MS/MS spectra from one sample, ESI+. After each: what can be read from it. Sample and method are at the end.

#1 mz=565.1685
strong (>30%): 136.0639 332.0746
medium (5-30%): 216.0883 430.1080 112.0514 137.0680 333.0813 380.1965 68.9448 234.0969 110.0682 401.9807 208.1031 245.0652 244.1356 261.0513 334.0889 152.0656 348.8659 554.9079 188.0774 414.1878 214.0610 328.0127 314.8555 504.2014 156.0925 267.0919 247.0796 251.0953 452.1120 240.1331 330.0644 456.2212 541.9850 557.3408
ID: C20H26N10O8P+; most likely C20H25N10O8P as [M+H]+. No structure assigned. Class: Purine nucleotides. Confidence 0.79. Eluted at 2.6 min.
Peaks:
  m/z 152.0656 C3H10N3O4+
  m/z 188.0774 C5H10N5O3+
  m/z 208.1031 C5H14N5O4+
  m/z 380.1965 C18H22N9O+
Structure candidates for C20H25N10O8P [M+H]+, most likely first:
  dApdA, Nc1ncnc2c1ncn2C1CC(O)C(COP(=O)(O)OC2CC(n3cnc4c(N)ncnc43)OC2CO)O1 38%
  Nc1ncnc2c1ncn2C1CC(O)C(COP(=O)(O)OC2CC(CO)OC2n2cnc3c(N)ncnc32)O1 13%
  Nc1ncnc2c1ncn2C1CC(O)C(COP(=O)(O)OCC2OC(n3cnc4c(N)ncnc43)CC2O)O1 8%
  Cc1cn(C2CC(N=[N+]=[N-])C(COP(=O)(O)OCC3CCC(n4cnc5c(N)ncnc54)O3)O2)c(=O)[nH]c1=O 4%
  not listed 37%

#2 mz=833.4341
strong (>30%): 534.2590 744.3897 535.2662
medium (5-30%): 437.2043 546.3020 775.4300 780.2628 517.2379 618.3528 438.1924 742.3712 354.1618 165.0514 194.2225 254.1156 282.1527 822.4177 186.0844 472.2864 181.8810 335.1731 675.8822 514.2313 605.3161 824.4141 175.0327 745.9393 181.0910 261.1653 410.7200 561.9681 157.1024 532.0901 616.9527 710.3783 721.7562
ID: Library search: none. Formula: undetermined. Precursor loses C3H9NO2 to 742.3712. Small ions: 157.1024 C12H13+. Eluted at 4.7 min.

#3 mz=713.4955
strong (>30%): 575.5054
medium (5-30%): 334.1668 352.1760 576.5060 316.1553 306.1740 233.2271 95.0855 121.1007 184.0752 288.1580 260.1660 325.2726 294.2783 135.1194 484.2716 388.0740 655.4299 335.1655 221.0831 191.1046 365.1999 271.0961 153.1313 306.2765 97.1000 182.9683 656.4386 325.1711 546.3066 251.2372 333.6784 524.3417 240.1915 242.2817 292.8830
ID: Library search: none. Formula: undetermined. Small ions: 97.1000 C7H13+, 95.0855 C7H11+. Eluted at 9.0 min.

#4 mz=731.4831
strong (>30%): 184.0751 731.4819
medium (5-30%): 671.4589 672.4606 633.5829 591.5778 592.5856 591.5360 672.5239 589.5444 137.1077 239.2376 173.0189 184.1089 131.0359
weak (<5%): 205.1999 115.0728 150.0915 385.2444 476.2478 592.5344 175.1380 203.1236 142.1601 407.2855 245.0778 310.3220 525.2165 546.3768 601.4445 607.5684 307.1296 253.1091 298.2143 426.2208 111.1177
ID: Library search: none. Formula: undetermined. Precursor loses C2H4O2 to 671.4589. Small ions: 137.1077 C8H13N2+. Eluted at 9.2 min.

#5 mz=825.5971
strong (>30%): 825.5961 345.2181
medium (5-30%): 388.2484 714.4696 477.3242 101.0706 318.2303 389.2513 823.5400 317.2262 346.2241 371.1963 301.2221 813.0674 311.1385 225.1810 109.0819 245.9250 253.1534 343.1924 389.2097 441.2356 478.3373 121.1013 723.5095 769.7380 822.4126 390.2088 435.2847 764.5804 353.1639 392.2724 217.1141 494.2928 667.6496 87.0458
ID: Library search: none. Formula: undetermined. Small ions: 121.1013 C9H13+, 101.0706 C4H9N2O+. Eluted at 11.5 min.

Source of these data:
Study organism: Homo sapiens
Acquired on: maXis
Study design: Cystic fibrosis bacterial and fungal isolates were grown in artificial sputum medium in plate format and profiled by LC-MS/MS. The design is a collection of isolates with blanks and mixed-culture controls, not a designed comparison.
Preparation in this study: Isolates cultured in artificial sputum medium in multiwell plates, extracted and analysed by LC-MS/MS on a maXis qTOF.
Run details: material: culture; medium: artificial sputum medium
Title: CF Strains ASM Media
